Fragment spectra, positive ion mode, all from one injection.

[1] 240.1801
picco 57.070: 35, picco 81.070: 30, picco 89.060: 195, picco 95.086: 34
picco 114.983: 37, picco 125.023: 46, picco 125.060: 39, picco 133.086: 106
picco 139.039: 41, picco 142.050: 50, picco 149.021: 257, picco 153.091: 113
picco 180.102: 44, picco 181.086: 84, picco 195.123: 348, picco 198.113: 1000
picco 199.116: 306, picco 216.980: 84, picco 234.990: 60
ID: Ion formula probably C10H26NO5+. This scan alone may not settle the call. Some main peaks are unassigned, so the spectrum may be mixed. Retention 30 s.

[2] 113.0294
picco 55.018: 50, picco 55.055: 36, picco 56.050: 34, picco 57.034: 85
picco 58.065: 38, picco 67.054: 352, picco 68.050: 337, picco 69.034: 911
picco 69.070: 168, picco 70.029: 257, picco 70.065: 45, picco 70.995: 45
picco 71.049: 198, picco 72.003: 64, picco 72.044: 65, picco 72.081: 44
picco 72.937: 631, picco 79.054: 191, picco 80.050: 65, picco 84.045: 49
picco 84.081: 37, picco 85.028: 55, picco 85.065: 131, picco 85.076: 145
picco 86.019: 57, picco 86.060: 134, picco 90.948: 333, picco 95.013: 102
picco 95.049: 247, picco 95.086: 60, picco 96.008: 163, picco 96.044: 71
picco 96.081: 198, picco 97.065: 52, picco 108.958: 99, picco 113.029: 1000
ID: Fragments with one fitting formula: 80.050 C5H6N+, 68.050 C4H6N+, 67.054 C5H7+. Retention 27 s.

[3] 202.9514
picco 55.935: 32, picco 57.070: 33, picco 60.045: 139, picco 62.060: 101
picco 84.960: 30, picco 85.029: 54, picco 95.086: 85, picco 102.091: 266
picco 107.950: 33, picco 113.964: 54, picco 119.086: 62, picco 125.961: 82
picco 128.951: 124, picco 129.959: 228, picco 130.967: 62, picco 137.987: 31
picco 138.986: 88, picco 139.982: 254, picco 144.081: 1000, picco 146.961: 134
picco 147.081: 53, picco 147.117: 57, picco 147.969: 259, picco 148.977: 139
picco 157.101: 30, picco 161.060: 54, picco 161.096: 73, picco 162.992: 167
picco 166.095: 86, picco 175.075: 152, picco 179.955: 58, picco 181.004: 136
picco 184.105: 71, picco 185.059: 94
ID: Probably not a sample metabolite as such: iron adduct ion, FeC4H5NO5+. Confidence 0.91. Retention 13 s.

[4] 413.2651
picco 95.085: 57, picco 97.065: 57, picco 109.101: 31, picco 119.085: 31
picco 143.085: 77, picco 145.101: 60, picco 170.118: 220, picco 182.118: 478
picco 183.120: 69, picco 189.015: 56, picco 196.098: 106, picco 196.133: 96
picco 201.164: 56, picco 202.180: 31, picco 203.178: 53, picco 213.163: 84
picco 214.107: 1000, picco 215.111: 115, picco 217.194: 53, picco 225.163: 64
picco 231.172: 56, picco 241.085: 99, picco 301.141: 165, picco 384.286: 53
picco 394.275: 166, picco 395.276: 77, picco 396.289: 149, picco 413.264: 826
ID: The ion is C24H38NaO4+. This scan alone may not settle the call. Some main peaks are unassigned, so the spectrum may be mixed. Retention 38 s.

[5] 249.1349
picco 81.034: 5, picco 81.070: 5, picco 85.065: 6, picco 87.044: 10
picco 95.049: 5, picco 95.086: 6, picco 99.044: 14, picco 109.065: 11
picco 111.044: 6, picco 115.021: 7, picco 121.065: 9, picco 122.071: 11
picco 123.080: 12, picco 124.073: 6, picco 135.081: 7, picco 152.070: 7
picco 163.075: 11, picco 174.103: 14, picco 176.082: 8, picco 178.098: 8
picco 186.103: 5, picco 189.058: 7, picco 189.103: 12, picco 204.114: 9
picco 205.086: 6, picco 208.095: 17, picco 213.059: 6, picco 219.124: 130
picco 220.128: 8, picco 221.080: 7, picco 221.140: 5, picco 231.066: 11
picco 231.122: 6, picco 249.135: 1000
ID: Precursor loses CH2O to 219.124, C2H5NO2 to 174.103. Candidate ion formulas, none certain: C12H17N4O2+ (score 0.89, explains 70%). Assuming C12H17N4O2+: main product ions: 219.124 C11H15N4O+, 189.103 C11H13N2O+, 186.103 C11H12N3+, 178.098 C9H12N3O+, 176.082 C9H10N3O+, 174.103 C10H12N3+, 163.075 C10H11O2+, 152.070 C8H10NO2+, 135.081 C9H11O+, 122.071 C6H8N3+, 121.065 C8H9O+, 111.044 C6H7O2+, 109.065 C7H9O+, 99.044 C5H7O2+, 95.086 C7H11+, 95.049 C6H7O+, 87.044 C4H7O2+, 85.065 C5H9O+, 81.070 C6H9+. Retention 29 s.

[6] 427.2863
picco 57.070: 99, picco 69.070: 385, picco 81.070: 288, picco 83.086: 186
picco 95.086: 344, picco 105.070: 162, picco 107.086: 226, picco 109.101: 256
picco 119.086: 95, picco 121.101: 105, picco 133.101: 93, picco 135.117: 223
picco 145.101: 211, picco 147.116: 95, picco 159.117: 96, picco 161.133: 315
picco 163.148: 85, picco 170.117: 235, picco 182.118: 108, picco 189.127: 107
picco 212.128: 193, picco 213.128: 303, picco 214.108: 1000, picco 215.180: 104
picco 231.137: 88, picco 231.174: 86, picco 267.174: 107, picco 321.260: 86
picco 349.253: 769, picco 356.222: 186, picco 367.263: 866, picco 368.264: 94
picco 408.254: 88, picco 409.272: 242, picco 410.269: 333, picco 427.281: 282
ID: The ion is C27H39O4+. Confidence 1.00. Retention 12 s.
Peak assignments: 427.281: precursor; 367.263: C25H35O2+ (C2H4O2 lost); 349.253: C25H33O+ (C2H6O3 lost); 267.174: C19H23O+; 231.174: C16H23O+; 231.137: C15H19O2+; 215.180: C16H23+; 213.128: C15H17O+; 189.127: C13H17O+; 163.148: C12H19+; 161.133: C12H17+; 159.117: C12H15+; 147.116: C11H15+; 145.101: C11H13+; 135.117: C10H15+; 133.101: C10H13+; 121.101: C9H13+; 119.086: C9H11+; 109.101: C8H13+; 107.086: C8H11+; 105.070: C8H9+; 95.086: C7H11+; 83.086: C6H11+; 81.070: C6H9+; 69.070: C5H9+; 57.070: C4H9+

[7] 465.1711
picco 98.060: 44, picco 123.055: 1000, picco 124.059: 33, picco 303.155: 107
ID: Candidate ion formulas, none certain: C18H29N2O12+ (score 0.70, explains 92%). If right, neutral C18H28N2O12, [M+H]+. Assuming C18H29N2O12+: fragment formulas: 303.155 C13H23N2O6+, 123.055 C6H7N2O+, 98.060 C5H8NO+. Retention 19 s.

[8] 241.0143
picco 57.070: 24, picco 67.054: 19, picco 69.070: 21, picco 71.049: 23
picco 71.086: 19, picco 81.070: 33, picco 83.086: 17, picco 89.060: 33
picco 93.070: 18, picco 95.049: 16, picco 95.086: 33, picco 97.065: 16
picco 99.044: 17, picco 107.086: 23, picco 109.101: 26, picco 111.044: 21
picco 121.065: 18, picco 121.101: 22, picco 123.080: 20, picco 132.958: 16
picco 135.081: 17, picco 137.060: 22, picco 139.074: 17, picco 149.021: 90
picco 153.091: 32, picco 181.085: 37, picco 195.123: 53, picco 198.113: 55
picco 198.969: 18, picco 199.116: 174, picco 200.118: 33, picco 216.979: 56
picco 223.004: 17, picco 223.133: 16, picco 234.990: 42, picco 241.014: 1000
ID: The ion is C8H10NaO5S+. Another ion of the same compound would help confirm this. Retention 25 s.

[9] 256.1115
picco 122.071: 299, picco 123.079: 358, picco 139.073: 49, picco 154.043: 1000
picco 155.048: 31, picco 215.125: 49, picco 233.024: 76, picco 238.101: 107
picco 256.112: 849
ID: C11H18N3O2S+; most likely C11H17N3O2S as [M+H]+. No structure assigned. Confidence 0.70. Retention 29 s.
Peak assignments: 256.112: precursor; 238.101: C11H16N3OS+ (H2O lost); 154.043: C6H8N3S+; 123.079: C6H9N3+•; 122.071: C6H8N3+

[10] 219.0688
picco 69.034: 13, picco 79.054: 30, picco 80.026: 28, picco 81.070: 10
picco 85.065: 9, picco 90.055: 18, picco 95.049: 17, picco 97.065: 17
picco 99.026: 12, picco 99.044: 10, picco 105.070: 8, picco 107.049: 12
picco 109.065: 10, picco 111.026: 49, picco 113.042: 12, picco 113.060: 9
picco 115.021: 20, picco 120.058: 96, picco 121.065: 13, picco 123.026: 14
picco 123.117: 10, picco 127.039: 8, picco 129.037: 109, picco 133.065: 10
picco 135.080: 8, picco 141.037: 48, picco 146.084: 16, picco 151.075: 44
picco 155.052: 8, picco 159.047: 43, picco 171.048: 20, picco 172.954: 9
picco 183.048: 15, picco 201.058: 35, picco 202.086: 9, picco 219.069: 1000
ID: Ion formula probably C9H15O4S+. Confidence 0.59. Retention 35 s.
Peak assignments: 219.069: precursor; 201.058: C9H13O3S+ (H2O lost); 183.048: C9H11O2S+ (2 H2O lost); 171.048: C8H11O2S+ (CH4O2 lost); 159.047: C7H11O2S+ (C2H4O2 lost); 155.052: C8H11OS+ (CH2O2 + H2O lost); 151.075: C9H11O2+ (H4O2S lost); 141.037: C7H9OS+ (C2H6O3 lost); 135.080: C9H11O+ (H4O3S lost); 133.065: C9H9O+ (H6O3S lost); 129.037: C6H9OS+ (C3H6O3 lost); 127.039: C6H7O3+ (C3H8OS lost); 123.117: C9H15+ (O4S lost); 123.026: C7H7S+ (C2H8O4 lost); 121.065: C8H9O+ (CH6O3S lost); 120.058: C8H8O+•; 115.021: C5H7OS+; 113.060: C6H9O2+; 113.042: C6H9S+; 111.026: C6H7S+; 109.065: C7H9O+; 107.049: C7H7O+; 105.070: C8H9+; 99.044: C5H7O2+; 99.026: C5H7S+; 97.065: C6H9O+; 95.049: C6H7O+; 85.065: C5H9O+; 81.070: C6H9+; 80.026: C5H4O+•; 79.054: C6H7+; 69.034: C4H5O+

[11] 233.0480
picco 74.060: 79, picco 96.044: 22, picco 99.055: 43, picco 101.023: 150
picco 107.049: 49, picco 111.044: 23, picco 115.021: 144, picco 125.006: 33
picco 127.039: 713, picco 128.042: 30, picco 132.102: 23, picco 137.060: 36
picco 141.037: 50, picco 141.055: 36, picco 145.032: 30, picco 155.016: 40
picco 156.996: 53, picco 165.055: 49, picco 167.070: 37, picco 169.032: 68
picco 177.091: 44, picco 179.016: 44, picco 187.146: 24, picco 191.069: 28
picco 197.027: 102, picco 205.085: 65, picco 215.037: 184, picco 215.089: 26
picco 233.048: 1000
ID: Ion formula probably C9H13O5S+. Confidence 0.83. Retention 32 s.
Peak assignments: 233.048: precursor; 215.037: C9H11O4S+ (H2O lost); 197.027: C9H9O3S+ (2 H2O lost); 179.016: C9H7O2S+ (3 H2O lost); 169.032: C8H9O2S+ (CH2O2 + H2O lost); 167.070: C9H11O3+ (H2O2S lost); 165.055: C9H9O3+ (H4O2S lost); 156.996: C6H5O3S+ (C3H8O2 lost); 155.016: C7H7O2S+ (C2H6O3 lost); 145.032: C6H9O2S+ (C3H4O3 lost); 141.055: C7H9O3+ (C2H4O2S lost); 141.037: C7H9OS+ (C2H4O4 lost); 137.060: C8H9O2+ (CH4O3S lost); 127.039: C6H7O3+; 125.006: C6H5OS+; 115.021: C5H7OS+; 107.049: C7H7O+; 101.023: C4H5O3+

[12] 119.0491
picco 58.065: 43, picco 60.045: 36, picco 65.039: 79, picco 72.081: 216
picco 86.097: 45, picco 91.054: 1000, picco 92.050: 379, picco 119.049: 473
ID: Ion formula probably C8H7O+. The call may need more than this one scan. Confidence 0.83. Retention 24 s.
Possible structures for C8H8O2 [M+H-H2O]+ (probability): 0.30 Phenylacetic acid, O=C(O)Cc1ccccc1; 0.70 none of these
Peak assignments: 119.049: precursor; 91.054: C7H7+ (CO lost); 65.039: C5H5+ (C3H2O lost)

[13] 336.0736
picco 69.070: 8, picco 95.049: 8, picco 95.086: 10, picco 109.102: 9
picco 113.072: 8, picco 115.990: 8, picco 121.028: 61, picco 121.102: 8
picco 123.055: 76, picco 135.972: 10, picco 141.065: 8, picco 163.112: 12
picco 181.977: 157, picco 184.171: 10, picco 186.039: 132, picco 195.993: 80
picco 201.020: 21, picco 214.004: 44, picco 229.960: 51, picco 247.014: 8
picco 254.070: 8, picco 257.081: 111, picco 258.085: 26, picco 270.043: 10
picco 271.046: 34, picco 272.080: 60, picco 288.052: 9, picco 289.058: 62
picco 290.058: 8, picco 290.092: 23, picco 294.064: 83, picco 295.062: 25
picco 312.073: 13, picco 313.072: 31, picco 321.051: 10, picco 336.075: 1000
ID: C11H15N5NaO4S+; most likely C11H15N5O4S as [M+Na]+. No structure assigned. Another ion of the same compound would help confirm this. Confidence 0.77. Retention 24 s.
Peak assignments: 336.075: precursor; 294.064: C9H13N5NaO3S+ (C2H2O lost); 288.052: C10H11N5NaO2S+ (CH4O2 lost); 254.070: C9H12N5O2S+ (C2H3NaO2 lost); 186.039: C6H5N5NaO+; 141.065: C6H9N2O2+; 123.055: C6H7N2O+; 121.028: C7H5O2+; 113.072: C5H9N2O+; 109.102: C8H13+; 95.086: C7H11+; 95.049: C6H7O+; 69.070: C5H9+

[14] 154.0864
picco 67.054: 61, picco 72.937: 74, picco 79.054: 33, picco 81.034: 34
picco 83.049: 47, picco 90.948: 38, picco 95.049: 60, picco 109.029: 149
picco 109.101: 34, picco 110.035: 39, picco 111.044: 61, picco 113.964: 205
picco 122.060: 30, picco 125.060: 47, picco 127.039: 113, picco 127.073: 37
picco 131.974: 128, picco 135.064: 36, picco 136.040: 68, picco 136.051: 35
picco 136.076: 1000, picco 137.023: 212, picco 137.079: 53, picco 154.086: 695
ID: The ion is C8H12NO2+. This scan alone may not settle the call. Confidence 0.97. Retention 16 s.
Possible structures for C8H11NO2 [M+H]+ (probability): 0.22 4-Deoxypyridoxine, Cc1ncc(CO)c(C)c1O; 0.17 Norfenefrine, NCC(O)c1cccc(O)c1; 0.61 none of these
Peak assignments: 154.086: precursor; 136.076: C8H10NO+ (H2O lost); 125.060: C7H9O2+ (CH3N lost); 111.044: C6H7O2+ (C2H5N lost); 109.029: C6H5O2+ (C2H7N lost); 95.049: C6H7O+ (C2H5NO lost); 83.049: C5H7O+ (C3H5NO lost); 67.054: C5H7+ (C3H5NO2 lost)

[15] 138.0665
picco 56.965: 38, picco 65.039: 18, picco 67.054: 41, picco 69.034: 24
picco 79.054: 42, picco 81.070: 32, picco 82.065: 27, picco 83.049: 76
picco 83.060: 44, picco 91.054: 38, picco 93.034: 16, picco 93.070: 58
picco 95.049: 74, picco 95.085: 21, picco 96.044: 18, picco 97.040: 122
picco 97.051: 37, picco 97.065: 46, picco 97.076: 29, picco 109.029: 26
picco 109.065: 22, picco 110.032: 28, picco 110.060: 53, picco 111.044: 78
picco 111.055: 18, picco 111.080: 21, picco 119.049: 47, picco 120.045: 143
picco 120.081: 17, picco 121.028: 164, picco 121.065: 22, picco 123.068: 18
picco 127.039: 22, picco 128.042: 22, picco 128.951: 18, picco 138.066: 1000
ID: Ion formula probably C6H8N3O+. The call may need more than this one scan. Retention 26 s.

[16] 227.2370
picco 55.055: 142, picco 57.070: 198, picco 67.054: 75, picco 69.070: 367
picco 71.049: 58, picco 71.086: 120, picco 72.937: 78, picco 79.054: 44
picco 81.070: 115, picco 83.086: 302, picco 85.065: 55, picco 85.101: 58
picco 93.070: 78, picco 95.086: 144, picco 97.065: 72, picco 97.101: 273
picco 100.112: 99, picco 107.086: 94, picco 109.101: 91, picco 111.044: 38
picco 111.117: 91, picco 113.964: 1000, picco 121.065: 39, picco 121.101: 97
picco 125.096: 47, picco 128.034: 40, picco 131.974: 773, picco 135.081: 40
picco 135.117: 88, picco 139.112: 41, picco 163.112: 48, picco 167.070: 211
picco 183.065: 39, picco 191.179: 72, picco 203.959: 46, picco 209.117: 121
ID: C15H31O+; most likely C15H30O as [M+H]+. No structure assigned. Some main peaks are unassigned, so the spectrum may be mixed. Retention 11 s.

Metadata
Acquired on: Q Exactive
Run type: blank
Method: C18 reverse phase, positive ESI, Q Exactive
Project: Chemical and Genetic Fungal Diversity
Accession: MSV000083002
